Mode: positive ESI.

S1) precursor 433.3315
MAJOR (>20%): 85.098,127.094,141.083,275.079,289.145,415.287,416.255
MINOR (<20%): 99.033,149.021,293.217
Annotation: Best ion formula, uncertain: C27H45O4+. A better scan would help confirm this. Much of the strong signal is not assigned to this ion. It comes off at 904 s.

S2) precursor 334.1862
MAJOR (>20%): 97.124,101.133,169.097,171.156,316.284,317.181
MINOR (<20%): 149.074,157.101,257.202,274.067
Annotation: Small ions: 101.133 C7H17+. Formula: undetermined. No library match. It comes off at 914 s.

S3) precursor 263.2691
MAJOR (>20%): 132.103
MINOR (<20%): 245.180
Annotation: Best ion formula, uncertain: C14H35N2O2+. A better scan would help confirm this. Estimated probability 0.73. It comes off at 906 s.

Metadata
Sample origin: Homo sapiens
Mass spectrometer: LTQ Velos ETD
Material: blood plasma
Method: LC-MS/MS lipidomics positive mode
Clinical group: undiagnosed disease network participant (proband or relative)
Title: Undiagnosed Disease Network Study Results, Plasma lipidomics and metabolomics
